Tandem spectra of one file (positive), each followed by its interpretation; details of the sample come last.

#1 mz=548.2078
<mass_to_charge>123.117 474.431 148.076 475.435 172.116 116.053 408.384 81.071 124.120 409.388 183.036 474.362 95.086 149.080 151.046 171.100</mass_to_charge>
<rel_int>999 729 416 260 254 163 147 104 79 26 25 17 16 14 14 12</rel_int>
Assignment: Small ions: 148.076 C9H10NO+, 123.117 C9H15+, 81.071 C6H9+. Observed at 41.7 min.

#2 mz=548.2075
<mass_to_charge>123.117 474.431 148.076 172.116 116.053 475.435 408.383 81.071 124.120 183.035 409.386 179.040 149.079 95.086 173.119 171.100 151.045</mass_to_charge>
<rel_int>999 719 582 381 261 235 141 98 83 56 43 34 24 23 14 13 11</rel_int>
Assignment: Small ions: 148.076 C9H10NO+, 123.117 C9H15+, 81.071 C6H9+. Observed at 41.7 min.

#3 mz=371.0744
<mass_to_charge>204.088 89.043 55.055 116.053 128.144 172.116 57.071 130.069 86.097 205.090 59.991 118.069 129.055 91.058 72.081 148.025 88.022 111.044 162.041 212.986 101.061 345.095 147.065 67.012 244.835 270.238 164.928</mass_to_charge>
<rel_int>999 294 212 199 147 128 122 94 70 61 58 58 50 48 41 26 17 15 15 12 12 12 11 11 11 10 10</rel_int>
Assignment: Small ions: 129.055 C6H9O3+, 128.144 C8H18N+, 86.097 C5H12N+. Observed at 41.7 min.

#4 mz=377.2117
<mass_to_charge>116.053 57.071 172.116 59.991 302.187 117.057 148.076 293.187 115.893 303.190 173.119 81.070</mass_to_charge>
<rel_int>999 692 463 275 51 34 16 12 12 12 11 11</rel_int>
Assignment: Best ion formula, uncertain: C18H37N2S3+. Confidence 0.67. Observed at 41.7 min.
Peaks:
- 57.071 = C4H9+
- 59.991 = CH2NS+
- 116.053 = C5H10NS+
- 172.116 = C9H18NS+
Candidates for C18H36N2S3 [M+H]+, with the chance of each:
- dibutylcarbamothioyl N,N-dibutylcarbamodithioate, CCCCN(CCCC)C(=S)SC(=S)N(CCCC)CCCC (0.30)
- CC(C)CN(CC(C)C)C(=S)SC(=S)N(CC(C)C)CC(C)C (0.13)
- not listed (0.57)

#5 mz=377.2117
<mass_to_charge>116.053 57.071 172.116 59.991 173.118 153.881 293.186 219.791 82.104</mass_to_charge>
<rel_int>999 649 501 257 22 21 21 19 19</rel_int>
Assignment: Best ion formula, uncertain: C18H37N2S3+. Confidence 0.67. Observed at 41.7 min.
Peaks:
- 57.071 = C4H9+
- 59.991 = CH2NS+
- 116.053 = C5H10NS+
- 172.116 = C9H18NS+
Candidates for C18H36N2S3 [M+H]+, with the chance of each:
- dibutylcarbamothioyl N,N-dibutylcarbamodithioate, CCCCN(CCCC)C(=S)SC(=S)N(CCCC)CCCC (0.30)
- CC(C)CN(CC(C)C)C(=S)SC(=S)N(CC(C)C)CC(C)C (0.13)
- not listed (0.57)

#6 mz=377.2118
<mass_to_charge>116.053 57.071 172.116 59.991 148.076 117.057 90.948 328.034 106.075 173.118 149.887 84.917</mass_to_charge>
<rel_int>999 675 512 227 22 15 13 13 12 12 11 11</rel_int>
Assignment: Best ion formula, uncertain: C18H37N2S3+. Confidence 0.67. Observed at 41.7 min.
Peaks:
- 57.071 = C4H9+
- 59.991 = CH2NS+
- 116.053 = C5H10NS+
- 172.116 = C9H18NS+
Candidates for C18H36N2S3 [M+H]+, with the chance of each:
- dibutylcarbamothioyl N,N-dibutylcarbamodithioate, CCCCN(CCCC)C(=S)SC(=S)N(CCCC)CCCC (0.30)
- CC(C)CN(CC(C)C)C(=S)SC(=S)N(CC(C)C)CC(C)C (0.13)
- not listed (0.57)

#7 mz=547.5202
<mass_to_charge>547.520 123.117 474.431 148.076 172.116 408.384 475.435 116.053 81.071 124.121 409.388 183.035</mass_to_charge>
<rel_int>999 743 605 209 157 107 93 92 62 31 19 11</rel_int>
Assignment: C35H67N2O2+; most likely C35H66N2O2 as [M+H]+. No structure assigned. Confidence 0.80. Observed at 41.7 min.
Peaks:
- 81.071 = C6H9+
- 123.117 = C9H15+
- 148.076 = C9H10NO+
- 474.431 = C31H56NO2+ loss of C4H11N
- 547.520 = C35H67N2O2+ precursor
Candidates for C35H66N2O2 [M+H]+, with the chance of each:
- CCCCCCCCCCCCCCCCCCCCCCC1CC(=O)N(C2CC(C)(C)NC(C)(C)C2)C1=O (in silico) (0.13)
- CCCCCCCCCCCCCCCCC(C)C(C)CC1C(=O)N(C2CC(C)(C)NC(C)(C)C2)C(=O)C1C (0.06)
- CCCCCCCCCCCCCCCCCCC(C)CC1C(=O)N(C2CC(C)(C)NC(C)(C)C2)C(=O)C1C (0.06)
- not listed (0.75)

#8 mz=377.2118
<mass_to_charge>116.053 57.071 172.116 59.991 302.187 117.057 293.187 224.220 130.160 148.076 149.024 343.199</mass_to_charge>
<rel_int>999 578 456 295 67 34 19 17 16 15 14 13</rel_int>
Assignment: Best ion formula, uncertain: C18H37N2S3+. Confidence 0.67. Observed at 41.8 min.
Peaks:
- 57.071 = C4H9+
- 59.991 = CH2NS+
- 116.053 = C5H10NS+
- 172.116 = C9H18NS+
Candidates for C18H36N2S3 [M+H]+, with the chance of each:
- dibutylcarbamothioyl N,N-dibutylcarbamodithioate, CCCCN(CCCC)C(=S)SC(=S)N(CCCC)CCCC (0.30)
- CC(C)CN(CC(C)C)C(=S)SC(=S)N(CC(C)C)CC(C)C (0.13)
- not listed (0.57)

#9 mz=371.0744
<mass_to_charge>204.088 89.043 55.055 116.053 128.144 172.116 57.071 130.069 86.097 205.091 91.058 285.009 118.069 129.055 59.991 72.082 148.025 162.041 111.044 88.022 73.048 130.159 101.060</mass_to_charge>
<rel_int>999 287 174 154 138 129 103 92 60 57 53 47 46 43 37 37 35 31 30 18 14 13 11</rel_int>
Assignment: Small ions: 128.144 C8H18N+, 86.097 C5H12N+. Observed at 41.7 min.

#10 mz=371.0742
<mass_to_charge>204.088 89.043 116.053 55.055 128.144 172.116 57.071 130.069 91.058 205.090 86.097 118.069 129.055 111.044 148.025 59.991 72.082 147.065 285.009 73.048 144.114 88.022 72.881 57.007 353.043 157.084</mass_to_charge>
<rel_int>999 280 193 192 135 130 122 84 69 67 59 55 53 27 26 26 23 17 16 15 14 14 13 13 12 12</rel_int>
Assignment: Small ions: 128.144 C8H18N+, 86.097 C5H12N+. Observed at 41.7 min.

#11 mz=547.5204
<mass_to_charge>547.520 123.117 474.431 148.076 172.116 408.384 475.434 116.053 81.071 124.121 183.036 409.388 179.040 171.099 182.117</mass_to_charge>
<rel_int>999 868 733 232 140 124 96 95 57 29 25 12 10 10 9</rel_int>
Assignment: C35H67N2O2+; most likely C35H66N2O2 as [M+H]+. No structure assigned. Observed at 41.7 min.

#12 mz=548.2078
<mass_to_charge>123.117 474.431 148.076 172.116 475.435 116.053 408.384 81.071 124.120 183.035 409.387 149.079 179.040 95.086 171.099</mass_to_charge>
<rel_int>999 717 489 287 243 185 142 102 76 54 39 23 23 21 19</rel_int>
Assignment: Small ions: 148.076 C9H10NO+, 123.117 C9H15+, 81.071 C6H9+. Observed at 41.7 min.

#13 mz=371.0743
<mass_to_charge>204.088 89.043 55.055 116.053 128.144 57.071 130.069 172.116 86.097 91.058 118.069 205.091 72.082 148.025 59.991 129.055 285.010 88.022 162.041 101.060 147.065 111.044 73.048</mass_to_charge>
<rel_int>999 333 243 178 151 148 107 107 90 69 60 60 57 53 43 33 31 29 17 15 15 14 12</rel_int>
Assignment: Small ions: 128.144 C8H18N+, 86.097 C5H12N+. Observed at 41.6 min.

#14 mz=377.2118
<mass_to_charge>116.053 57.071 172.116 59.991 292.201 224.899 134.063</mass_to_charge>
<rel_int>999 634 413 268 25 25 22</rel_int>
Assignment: Best ion formula, uncertain: C18H37N2S3+. Confidence 0.67. Observed at 41.7 min.
Peaks:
- 57.071 = C4H9+
- 59.991 = CH2NS+
- 116.053 = C5H10NS+
- 172.116 = C9H18NS+
Candidates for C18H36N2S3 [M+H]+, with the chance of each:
- dibutylcarbamothioyl N,N-dibutylcarbamodithioate, CCCCN(CCCC)C(=S)SC(=S)N(CCCC)CCCC (0.30)
- CC(C)CN(CC(C)C)C(=S)SC(=S)N(CC(C)C)CC(C)C (0.13)
- not listed (0.57)

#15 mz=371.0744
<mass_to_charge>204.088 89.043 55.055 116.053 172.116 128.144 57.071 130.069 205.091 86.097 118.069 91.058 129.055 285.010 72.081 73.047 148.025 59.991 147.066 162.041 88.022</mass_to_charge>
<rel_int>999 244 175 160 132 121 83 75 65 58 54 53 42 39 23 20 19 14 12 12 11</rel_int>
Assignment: Small ions: 128.144 C8H18N+, 86.097 C5H12N+. Observed at 41.7 min.

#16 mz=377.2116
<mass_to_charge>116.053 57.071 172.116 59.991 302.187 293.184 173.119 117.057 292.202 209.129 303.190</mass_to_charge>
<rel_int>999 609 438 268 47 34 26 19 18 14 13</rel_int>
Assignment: Best ion formula, uncertain: C18H37N2S3+. Confidence 0.67. Observed at 41.7 min.
Peaks:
- 57.071 = C4H9+
- 59.991 = CH2NS+
- 116.053 = C5H10NS+
- 172.116 = C9H18NS+
Candidates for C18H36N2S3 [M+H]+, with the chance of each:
- dibutylcarbamothioyl N,N-dibutylcarbamodithioate, CCCCN(CCCC)C(=S)SC(=S)N(CCCC)CCCC (0.30)
- CC(C)CN(CC(C)C)C(=S)SC(=S)N(CC(C)C)CC(C)C (0.13)
- not listed (0.57)

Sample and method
Source given for the study: environmental samples
Method: hydroxyl derivatization
Project: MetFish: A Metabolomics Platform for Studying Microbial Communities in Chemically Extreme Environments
